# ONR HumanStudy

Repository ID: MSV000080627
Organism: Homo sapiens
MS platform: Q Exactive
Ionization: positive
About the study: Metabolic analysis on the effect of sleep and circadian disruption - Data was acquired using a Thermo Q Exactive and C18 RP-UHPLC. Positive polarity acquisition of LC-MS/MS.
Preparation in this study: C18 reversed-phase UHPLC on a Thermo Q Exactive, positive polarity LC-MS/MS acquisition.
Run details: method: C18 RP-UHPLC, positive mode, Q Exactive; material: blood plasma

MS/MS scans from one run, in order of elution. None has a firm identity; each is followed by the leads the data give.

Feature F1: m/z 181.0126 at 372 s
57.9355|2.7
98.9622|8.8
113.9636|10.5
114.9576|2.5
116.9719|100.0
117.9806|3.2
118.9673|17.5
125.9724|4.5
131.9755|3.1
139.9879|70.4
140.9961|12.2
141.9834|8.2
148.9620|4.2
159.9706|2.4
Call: Reads as inorganic or metal-containing ion. Estimated probability 0.80.

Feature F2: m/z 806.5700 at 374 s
60.0811|2.3
67.0544|2.6
81.0699|3.8
86.0964|28.4 [C5H12N+]
95.0854|3.5
124.9998|4.4
146.9817|39.0 [C2H5NaO4P+]
184.0733|100.0
185.0768|4.8
623.4991|3.0
625.5153|3.4
Call: Best ion formula, uncertain: C44H82NNaO8P+. Likely class: Glycerophospholipids. Estimated probability 0.60.

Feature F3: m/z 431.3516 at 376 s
57.0702|18.6 [C4H9+]
71.0859|15.3 [C5H11+]
85.1019|8.2 [C6H13+]
109.1019|4.2 [C8H13+]
151.0754|20.9 [C9H11O2+]
165.0550|5.9 [C9H9O3+]
165.0914|16.9 [C10H13O2+]
167.0704|100.0 [C9H11O3+]
168.0752|9.3
177.0920|4.0 [C11H13O2+]
193.0861|14.5 [C11H13O3+]
203.1094|9.3
207.1041|10.8
221.1185|5.7 [C13H17O3+]
Call: Likely formula C28H46O3 ([M+H]+, ion C28H47O3+). Estimated probability 0.75.
Chance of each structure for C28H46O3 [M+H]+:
CC(=CCC1=C(O)C(C)=C(C)C(=O)C1=O)CCCC(C)CCCC(C)CCCC(C)C: 25%
CC1=C(C)C2=C(CCC(C)(CCCC(C)CCCC(C)CCCC(C)C)O2)C(=O)C1=O: 19%
2-hexadecyl-2,7,8-trimethyl-3,4-dihydrochromene-5,6-dione, CCCCCCCCCCCCCCCCC1(C)CCC2=C(O1)C(C)=C(C)C(=O)C2=O: 3%
not listed: 53%

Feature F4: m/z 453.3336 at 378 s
187.0131|3.1
187.0366|100.0 [C9H8NaO3+]
188.0399|11.0
205.0494|2.0
453.3336|19.9 [C28H46NaO3+ (precursor)]
Call: Best ion formula, uncertain: C28H46NaO3+. Estimated probability 0.58.
Chance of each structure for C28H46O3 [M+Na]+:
Cc1c(O)cc2c(c1C=O)OC(C)(CCCC(C)CCCC(C)CCCC(C)C)CC2: 11%
Cc1cc(O)c(C=O)c2c1OC(C)(CCCC(C)CCCC(C)CCCC(C)C)CC2: 10%
CC(=O)c1c(O)ccc2c1OC(C)(CCCC(C)CCCC(C)CCCC(C)C)CC2: 6%
CC(=O)c1cc2c(cc1O)OC(C)(CCCC(C)CCCC(C)CCCC(C)C)CC2: 4%
not listed: 69%

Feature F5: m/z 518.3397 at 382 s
57.0707|7.5 [C4H9+]
251.0462|43.8 [C12H12O4P+]
252.0535|5.6
280.2674|6.2
307.1082|57.0 [C16H20O4P+]
308.1124|12.0
363.1714|100.0 [C20H28O4P+]
364.1752|26.2
419.2342|40.8 [C24H36O4P+ (C6H13N lost)]
420.2371|13.7
475.2977|17.1 [C28H44O4P+ (C2H5N lost)]
476.3087|6.5
490.3971|4.7
502.5014|9.1
Call: Best ion formula, uncertain: C30H49NO4P+. Estimated probability 0.70.

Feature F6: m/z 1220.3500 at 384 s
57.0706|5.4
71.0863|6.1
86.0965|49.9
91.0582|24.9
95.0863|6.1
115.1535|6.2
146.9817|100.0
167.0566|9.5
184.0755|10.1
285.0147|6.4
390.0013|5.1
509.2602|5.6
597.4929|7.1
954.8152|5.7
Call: Reads as siloxane background ion. This scan alone may not settle the call. Estimated probability 0.93.

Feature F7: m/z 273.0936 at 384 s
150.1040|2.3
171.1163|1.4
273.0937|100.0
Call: Best ion formula, uncertain: C10H18NaO7+. This ion alone may not settle the call. Estimated probability 0.73.

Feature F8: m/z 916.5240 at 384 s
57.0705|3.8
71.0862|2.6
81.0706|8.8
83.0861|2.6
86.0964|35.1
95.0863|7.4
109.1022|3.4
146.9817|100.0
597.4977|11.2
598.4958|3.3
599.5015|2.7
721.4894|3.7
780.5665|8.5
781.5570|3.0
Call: Low-mass fragments fit 95.0863 C7H11+, 86.0964 C5H12N+, 81.0706 C6H9+.
